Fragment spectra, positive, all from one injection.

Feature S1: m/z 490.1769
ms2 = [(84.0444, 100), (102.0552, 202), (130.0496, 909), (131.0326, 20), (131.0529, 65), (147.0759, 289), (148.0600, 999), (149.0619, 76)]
Probably not a sample metabolite as such: magnesium adduct ion, MgC17H30N4O11+. Eluted at 0.3 min.

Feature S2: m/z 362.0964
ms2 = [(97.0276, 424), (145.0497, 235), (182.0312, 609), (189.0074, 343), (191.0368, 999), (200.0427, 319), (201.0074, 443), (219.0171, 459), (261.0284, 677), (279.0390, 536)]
Precursor loses C6H10O5 to 200.0427. Eluted at 0.4 min.

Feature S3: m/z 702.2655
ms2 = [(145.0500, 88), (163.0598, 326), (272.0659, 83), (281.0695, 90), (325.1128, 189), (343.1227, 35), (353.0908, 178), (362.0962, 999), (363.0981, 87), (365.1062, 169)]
Tentative composition C24H48NO22+. This ion alone may not settle the call. Eluted at 0.6 min.

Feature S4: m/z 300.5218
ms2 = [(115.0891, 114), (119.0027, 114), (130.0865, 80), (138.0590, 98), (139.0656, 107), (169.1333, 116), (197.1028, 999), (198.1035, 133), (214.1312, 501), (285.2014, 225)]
Unknown. Eluted at 2.8 min.

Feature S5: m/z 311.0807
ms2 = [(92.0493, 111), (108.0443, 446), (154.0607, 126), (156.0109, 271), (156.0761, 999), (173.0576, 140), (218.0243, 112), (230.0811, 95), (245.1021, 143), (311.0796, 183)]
[M+H]+ of C12H14N4O4S, probably Sulfadimethoxine, COc1cc(NS(=O)(=O)c2ccc(N)cc2)nc(OC)n1. Eluted at 3.9 min.
Structure candidates for C12H14N4O4S [M+H]+, most likely first: Sulfadimethoxine, COc1cc(NS(=O)(=O)c2ccc(N)cc2)nc(OC)n1 0.79 | sulphamoprine, COc1cc(OC)nc(NS(=O)(=O)c2ccc(N)cc2)n1 0.09 | Sulfadoxine, COc1ncnc(NS(=O)(=O)c2ccc(N)cc2)c1OC 0.05 | none of these 0.07
Peak formulas, by exact mass: m/z 92.0493 C6H6N+ (*c1ccc(N)cc1) | m/z 108.0443 C6H6NO+ | m/z 154.0607 C6H8N3O2+ (*Nc1cc(OC)nc(OC)n1) | m/z 156.0109 C6H6NO2S+ (*S(=O)(=O)c1ccc(N)cc1) | m/z 156.0761 C6H10N3O2+ (*Nc1cc(OC)nc(OC)n1) | m/z 173.0576 C9H7N3O+• | m/z 218.0243 C9H6N4OS+• | m/z 245.1021 C12H13N4O2+ (loss of H2O2S) | m/z 311.0796 precursor

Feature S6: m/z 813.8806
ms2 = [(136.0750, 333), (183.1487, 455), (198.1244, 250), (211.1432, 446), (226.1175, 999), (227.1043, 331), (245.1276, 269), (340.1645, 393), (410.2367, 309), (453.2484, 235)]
No annotation. Eluted at 4.6 min.

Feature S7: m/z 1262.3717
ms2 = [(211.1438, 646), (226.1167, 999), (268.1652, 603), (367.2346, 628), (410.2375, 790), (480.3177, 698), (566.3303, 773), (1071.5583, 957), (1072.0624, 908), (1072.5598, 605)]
No confident match or formula. Eluted at 4.8 min.

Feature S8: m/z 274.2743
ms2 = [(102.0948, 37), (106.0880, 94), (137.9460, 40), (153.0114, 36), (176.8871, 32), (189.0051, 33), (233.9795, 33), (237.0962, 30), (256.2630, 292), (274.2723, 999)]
Composition C16H36NO2+; not identified further. Eluted at 5.3 min.

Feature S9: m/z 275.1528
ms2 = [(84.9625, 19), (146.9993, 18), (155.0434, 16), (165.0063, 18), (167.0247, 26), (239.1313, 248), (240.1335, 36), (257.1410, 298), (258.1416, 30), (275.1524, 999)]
Precursor loses H2O to 257.1410, 2 H2O to 239.1313. Eluted at 7.0 min.

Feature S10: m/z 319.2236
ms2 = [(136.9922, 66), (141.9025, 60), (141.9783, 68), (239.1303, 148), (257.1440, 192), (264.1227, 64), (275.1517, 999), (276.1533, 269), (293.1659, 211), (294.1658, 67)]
Tentative composition C18H32NaO3+. This ion alone may not settle the call. Much of the strong signal is not assigned to this ion. Eluted at 7.0 min.

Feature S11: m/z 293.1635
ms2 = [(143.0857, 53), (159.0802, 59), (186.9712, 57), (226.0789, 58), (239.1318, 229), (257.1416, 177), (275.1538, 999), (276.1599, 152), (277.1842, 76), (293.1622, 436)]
Precursor loses H2O to 275.1538. Formula candidates: C19H21N2O+ (28% of fragment height). Top candidate: [M+H]+ of C19H20N2O. If C19H21N2O+: fragments: 275.1538 C19H19N2+, 159.0802 C11H11O+, 143.0857 C11H11+. Eluted at 7.0 min.

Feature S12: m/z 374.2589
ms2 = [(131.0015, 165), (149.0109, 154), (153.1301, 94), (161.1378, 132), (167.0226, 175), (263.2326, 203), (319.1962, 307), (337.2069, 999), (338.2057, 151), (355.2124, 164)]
Unknown. Eluted at 7.6 min.

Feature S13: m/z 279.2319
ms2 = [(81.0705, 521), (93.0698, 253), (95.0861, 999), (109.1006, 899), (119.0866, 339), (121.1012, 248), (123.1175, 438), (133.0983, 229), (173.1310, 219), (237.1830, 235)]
Likely the lipid FA 18:3 (C18H30O2, [M+H]+). Eluted at 7.7 min.
Peak formulas, by exact mass: m/z 81.0705 C6H9+ | m/z 93.0698 C7H9+ | m/z 95.0861 C7H11+ | m/z 109.1006 C8H13+ | m/z 121.1012 C9H13+ | m/z 123.1175 C9H15+

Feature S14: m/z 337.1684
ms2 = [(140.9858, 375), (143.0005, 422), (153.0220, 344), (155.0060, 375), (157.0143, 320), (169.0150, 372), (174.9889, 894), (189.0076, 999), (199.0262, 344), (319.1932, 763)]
Likely metal adduct ion. This scan alone may not settle the call. Eluted at 8.2 min.

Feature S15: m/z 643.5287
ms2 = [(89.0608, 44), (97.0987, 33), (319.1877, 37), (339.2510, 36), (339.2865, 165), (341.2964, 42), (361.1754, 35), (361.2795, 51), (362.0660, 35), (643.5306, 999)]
Tentative composition C41H71O5+. Eluted at 8.2 min.

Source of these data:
Organism: Homo sapiens
Mass spectrometer: maXis
Study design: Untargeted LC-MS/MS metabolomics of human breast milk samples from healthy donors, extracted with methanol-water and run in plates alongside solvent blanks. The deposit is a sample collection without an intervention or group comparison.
Run details: material: breast milk; method: positive ESI, C18 RP-UPLC, maXis Impact, 10 uL injection; extract: methanol-water (4:1); clinical group: healthy
Keywords: breast milk, GNPS, SEED CMI
